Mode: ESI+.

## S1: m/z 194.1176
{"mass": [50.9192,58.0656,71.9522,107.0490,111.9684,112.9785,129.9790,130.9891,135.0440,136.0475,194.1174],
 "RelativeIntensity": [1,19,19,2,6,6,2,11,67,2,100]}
Ion C11H16NO2+, likely [M]+ of C11H16NO2; structure open. RT = 3.6 min.
Candidates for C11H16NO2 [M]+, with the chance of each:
(4-carboxyphenyl)methyl-trimethylazanium, C[N+](C)(C)Cc1ccc(C(=O)O)cc1 (0.48)
(3-carboxyphenyl)methyl-trimethylazanium, C[N+](C)(C)Cc1cccc(C(=O)O)c1 (0.03)
not listed (0.49)
Peaks:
58.0656 C3H8N+
135.0440 C8H7O2+ loss of C3H9N
194.1174 precursor

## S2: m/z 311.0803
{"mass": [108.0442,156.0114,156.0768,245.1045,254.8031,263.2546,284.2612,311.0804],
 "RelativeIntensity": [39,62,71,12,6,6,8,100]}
Likely Sulfadimethoxine, COc1cc(NS(=O)(=O)c2ccc(N)cc2)nc(OC)n1 (C12H14N4O4S, [M+H]+). Class: Benzene and substituted derivatives. RT = 3.8 min.
Candidates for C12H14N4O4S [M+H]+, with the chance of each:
Sulfadimethoxine, COc1cc(NS(=O)(=O)c2ccc(N)cc2)nc(OC)n1 (0.76)
sulphamoprine, COc1cc(OC)nc(NS(=O)(=O)c2ccc(N)cc2)n1 (0.09)
Sulfadoxine, COc1ncnc(NS(=O)(=O)c2ccc(N)cc2)c1OC (0.05)
not listed (0.10)
Peaks:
108.0442 C6H6NO+
156.0114 C6H6NO2S+ from *S(=O)(=O)c1ccc(N)cc1
156.0768 C6H10N3O2+ from *Nc1cc(OC)nc(OC)n1
311.0804 precursor

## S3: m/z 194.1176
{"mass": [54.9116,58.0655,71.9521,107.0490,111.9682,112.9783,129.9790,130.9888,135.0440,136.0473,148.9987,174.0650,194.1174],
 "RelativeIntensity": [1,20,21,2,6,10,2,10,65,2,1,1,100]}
Ion C11H16NO2+, likely [M]+ of C11H16NO2; structure open. RT = 3.8 min.
Candidates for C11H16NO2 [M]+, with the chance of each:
(4-carboxyphenyl)methyl-trimethylazanium, C[N+](C)(C)Cc1ccc(C(=O)O)cc1 (0.48)
(3-carboxyphenyl)methyl-trimethylazanium, C[N+](C)(C)Cc1cccc(C(=O)O)c1 (0.03)
not listed (0.49)
Peaks:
58.0655 C3H8N+
135.0440 C8H7O2+ loss of C3H9N
194.1174 precursor

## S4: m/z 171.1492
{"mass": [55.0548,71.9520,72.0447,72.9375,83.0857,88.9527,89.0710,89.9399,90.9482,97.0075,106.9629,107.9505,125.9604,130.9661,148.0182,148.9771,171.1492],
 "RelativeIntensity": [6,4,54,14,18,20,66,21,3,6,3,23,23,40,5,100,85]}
Best ion formula, uncertain: C9H19N2O+. RT = 3.9 min

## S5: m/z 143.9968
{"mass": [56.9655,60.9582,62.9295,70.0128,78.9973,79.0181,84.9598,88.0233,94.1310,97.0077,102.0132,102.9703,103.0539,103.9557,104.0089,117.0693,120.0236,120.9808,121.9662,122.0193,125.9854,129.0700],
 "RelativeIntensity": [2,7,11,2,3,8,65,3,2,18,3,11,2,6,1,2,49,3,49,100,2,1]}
Likely inorganic or metal-containing ion. This scan alone may not settle the call. RT = 4.1 min

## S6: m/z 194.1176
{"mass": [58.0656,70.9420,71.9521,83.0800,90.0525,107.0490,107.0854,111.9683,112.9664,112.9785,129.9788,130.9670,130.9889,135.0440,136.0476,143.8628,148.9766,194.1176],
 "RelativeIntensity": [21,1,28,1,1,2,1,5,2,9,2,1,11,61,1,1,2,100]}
Ion C11H16NO2+, likely [M]+ of C11H16NO2; structure open. RT = 4.1 min.
Candidates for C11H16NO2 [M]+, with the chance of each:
(4-carboxyphenyl)methyl-trimethylazanium, C[N+](C)(C)Cc1ccc(C(=O)O)cc1 (0.48)
(3-carboxyphenyl)methyl-trimethylazanium, C[N+](C)(C)Cc1cccc(C(=O)O)c1 (0.03)
not listed (0.49)
Peaks:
58.0656 C3H8N+
135.0440 C8H7O2+ loss of C3H9N
194.1176 precursor

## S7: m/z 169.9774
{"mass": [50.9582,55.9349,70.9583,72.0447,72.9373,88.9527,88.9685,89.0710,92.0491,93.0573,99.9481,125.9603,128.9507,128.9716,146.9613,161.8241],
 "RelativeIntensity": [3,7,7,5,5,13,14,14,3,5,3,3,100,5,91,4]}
Likely inorganic or metal-containing ion. RT = 4.1 min

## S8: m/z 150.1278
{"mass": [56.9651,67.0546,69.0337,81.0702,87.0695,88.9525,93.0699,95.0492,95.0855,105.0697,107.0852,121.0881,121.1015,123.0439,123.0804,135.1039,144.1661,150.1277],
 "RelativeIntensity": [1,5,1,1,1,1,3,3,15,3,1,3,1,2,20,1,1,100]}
Ion formula C10H16N+; adduct and structure open. May be an in-source fragment. RT = 4.2 min.
Peaks:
67.0546 C5H7+ loss of C5H9N
81.0702 C6H9+ loss of C4H7N
93.0699 C7H9+ loss of C3H7N
95.0855 C7H11+ loss of C3H5N
105.0697 C8H9+ loss of C2H7N
121.0881 C8H11N+•
150.1277 precursor

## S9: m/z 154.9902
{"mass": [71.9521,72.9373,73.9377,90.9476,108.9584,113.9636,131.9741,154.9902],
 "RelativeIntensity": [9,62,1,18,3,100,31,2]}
Likely inorganic or metal-containing ion. RT = 4.3 min

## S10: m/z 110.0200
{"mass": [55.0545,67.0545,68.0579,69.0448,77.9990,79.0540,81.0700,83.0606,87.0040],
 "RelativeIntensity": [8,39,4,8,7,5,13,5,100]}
No confident formula. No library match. RT = 4.3 min

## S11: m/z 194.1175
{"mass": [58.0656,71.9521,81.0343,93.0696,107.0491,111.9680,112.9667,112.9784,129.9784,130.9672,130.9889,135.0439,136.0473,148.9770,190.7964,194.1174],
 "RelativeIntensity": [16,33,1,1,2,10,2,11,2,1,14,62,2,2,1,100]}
Ion C11H16NO2+, likely [M]+ of C11H16NO2; structure open. RT = 4.4 min.
Candidates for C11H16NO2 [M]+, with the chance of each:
(4-carboxyphenyl)methyl-trimethylazanium, C[N+](C)(C)Cc1ccc(C(=O)O)cc1 (0.48)
(3-carboxyphenyl)methyl-trimethylazanium, C[N+](C)(C)Cc1cccc(C(=O)O)c1 (0.03)
not listed (0.49)
Peaks:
58.0656 C3H8N+
135.0439 C8H7O2+ loss of C3H9N
194.1174 precursor

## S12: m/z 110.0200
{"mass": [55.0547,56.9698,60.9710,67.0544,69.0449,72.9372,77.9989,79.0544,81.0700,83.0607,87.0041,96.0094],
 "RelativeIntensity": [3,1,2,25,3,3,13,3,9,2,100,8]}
No confident formula. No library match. RT = 4.6 min

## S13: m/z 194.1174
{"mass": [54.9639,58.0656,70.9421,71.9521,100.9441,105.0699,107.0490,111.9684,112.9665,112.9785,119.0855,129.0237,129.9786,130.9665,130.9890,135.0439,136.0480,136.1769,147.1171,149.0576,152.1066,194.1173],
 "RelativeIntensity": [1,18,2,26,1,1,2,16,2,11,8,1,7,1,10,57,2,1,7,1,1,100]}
Ion C11H16NO2+, likely [M]+ of C11H16NO2; structure open. RT = 4.6 min.
Candidates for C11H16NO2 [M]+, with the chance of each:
(4-carboxyphenyl)methyl-trimethylazanium, C[N+](C)(C)Cc1ccc(C(=O)O)cc1 (0.48)
(3-carboxyphenyl)methyl-trimethylazanium, C[N+](C)(C)Cc1cccc(C(=O)O)c1 (0.03)
not listed (0.49)
Peaks:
58.0656 C3H8N+
119.0855 C9H11+ loss of C2H5NO2
135.0439 C8H7O2+ loss of C3H9N
194.1173 precursor

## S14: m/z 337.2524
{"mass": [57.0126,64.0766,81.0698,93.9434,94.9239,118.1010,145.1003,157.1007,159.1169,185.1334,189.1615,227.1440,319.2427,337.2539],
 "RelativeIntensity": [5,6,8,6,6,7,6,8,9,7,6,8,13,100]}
Best ion formula, uncertain: C24H33O+. RT = 4.7 min.
Candidates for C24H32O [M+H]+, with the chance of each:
C=CC=C(C)C=CC=C(C)C=CC1=C(C)CCC(=CC(C)=O)C1(C)C (0.04)
C=C1C=C2C(C)=CC3C4CCC(C(C)=O)C4(C)CCC3C2(C)C2CC12 (0.03)
CC12CCC(=C3C=CC=C3)C=C1CCC1C2CCC2(C)C(O)CCC12 (0.03)
not listed (0.90)
Peaks:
81.0698 C6H9+
145.1003 C11H13+
157.1007 C12H13+
159.1169 C12H15+
185.1334 C14H17+
227.1440 C16H19O+
319.2427 C24H31+ loss of H2O
337.2539 precursor

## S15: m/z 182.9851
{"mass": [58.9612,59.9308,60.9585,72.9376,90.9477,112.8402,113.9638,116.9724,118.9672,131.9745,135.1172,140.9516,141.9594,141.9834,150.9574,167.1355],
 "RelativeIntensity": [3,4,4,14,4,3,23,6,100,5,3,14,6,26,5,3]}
Likely inorganic or metal-containing ion. RT = 4.8 min

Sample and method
Source: Rattus norvegicus
Acquired on: Q Exactive
Study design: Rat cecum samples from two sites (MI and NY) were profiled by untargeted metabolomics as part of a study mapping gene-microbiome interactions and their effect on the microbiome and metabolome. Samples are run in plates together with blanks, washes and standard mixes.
Material: cecum
Setting: site NY
Method: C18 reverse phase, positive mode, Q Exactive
Extract: 50% MeOH
Data set: CMI - SEED - Cecum Metabolomics
